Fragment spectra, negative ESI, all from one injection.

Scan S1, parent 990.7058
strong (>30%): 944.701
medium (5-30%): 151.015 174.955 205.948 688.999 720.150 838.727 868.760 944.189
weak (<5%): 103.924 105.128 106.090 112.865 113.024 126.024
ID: Ion formula probably C53H100NO15-. This scan alone may not settle the call. (p = 0.74). RT 538 s. CE 35.
Annotated peaks: 944.701 C52H98NO13-; 113.024 C5H5O3-

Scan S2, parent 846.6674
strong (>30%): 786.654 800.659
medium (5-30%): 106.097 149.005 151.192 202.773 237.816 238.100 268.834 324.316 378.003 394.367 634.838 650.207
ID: Composition C47H92NO11-; not identified further. This scan alone may not settle the call. (p = 0.96). RT 534 s. CE 35.
Annotated peaks: 800.659 C46H90NO9-; 394.367 C25H48NO2-

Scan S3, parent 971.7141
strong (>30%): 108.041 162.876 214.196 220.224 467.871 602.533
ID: Ion formula probably C58H99O11-. This scan alone may not settle the call. RT 535 s. CE 35.

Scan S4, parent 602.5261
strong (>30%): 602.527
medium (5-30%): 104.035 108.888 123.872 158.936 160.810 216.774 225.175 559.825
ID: Reads as inorganic or metal-containing ion. (p = 0.65). RT 530 s. CE 35.

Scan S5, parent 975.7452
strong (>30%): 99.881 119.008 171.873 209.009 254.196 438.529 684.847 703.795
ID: Ion formula probably C65H99O6-. This scan alone may not settle the call. Much of the strong signal is not assigned to this ion. RT 524 s. CE 35.

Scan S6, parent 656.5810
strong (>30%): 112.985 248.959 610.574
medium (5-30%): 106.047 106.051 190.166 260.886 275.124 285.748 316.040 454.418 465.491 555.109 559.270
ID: Ion formula probably C39H78NO6-. Much of the strong signal is not assigned to this ion. The spectrum may be mixed. RT 533 s. CE 35.

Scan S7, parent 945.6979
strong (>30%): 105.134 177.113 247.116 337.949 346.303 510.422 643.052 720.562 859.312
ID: Ion formula probably C56H97O11-. This scan alone may not settle the call. Much of the strong signal is not assigned to this ion. RT 522 s. CE 35.

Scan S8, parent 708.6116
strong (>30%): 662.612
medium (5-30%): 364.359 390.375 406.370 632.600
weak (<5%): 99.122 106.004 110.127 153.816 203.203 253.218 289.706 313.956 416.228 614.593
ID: A weak lead: Cer 42:2;O3, C42H81NO4, [M+HCOO]-. (p = 0.70). RT 529 s. CE 35.
Annotated peaks: 662.612 C42H80NO4-; 632.600 C41H78NO3-; 406.370 C26H48NO2-; 390.375 C26H48NO-; 364.359 C24H46NO-

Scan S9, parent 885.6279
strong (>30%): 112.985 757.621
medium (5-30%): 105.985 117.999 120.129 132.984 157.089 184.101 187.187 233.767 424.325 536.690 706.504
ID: Ion formula probably C46H91N2NaO10P-. Another ion of the same compound would help confirm this. (p = 0.86). RT 522 s. CE 35.
Annotated peaks: 424.325 C21H46NO7-; 112.985 C2H2NaO4-

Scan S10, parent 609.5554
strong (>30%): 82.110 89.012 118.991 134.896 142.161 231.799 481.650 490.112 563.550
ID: Composition C37H73N2O4-; not identified further. This scan alone may not settle the call. Much of the strong signal is not assigned to this ion. RT 529 s. CE 35.

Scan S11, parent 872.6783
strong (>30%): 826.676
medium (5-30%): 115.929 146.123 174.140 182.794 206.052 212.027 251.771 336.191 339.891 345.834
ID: Ion formula probably C49H94NO11-. RT 534 s. CE 35.

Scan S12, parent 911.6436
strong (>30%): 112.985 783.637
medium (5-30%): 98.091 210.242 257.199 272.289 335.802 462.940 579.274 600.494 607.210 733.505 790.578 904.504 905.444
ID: Ion formula probably C48H93N2NaO10P-. Another ion of the same compound would help confirm this. (p = 0.86). RT 525 s. CE 35.
Annotated peaks: 112.985 C2H2NaO4-

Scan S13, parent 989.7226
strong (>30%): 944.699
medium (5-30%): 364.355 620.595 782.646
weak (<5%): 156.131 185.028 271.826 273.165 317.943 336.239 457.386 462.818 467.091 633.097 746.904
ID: Ion formula probably C58H101O12-. Another ion of the same compound would help confirm this. (p = 0.64). RT 532 s. CE 35.

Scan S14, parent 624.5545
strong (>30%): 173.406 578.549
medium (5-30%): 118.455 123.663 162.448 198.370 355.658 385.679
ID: Composition C38H74NO5-; not identified further. Much of the strong signal is not assigned to this ion. RT 530 s. CE 35.

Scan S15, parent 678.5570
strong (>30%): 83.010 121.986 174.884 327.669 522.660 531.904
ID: Reads as inorganic or metal-containing ion. (p = 0.65). RT 522 s. CE 35.

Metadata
Sample origin: Homo sapiens
MS platform: Obitrap ID-X Tribrid
Time: 2-10 days (fresh, pre-placement)
Material: tibial bone
Method: HILIC, negative ESI, metabolomics
Clinical group: deceased body donor
Decomposition stage: Fresh
Title: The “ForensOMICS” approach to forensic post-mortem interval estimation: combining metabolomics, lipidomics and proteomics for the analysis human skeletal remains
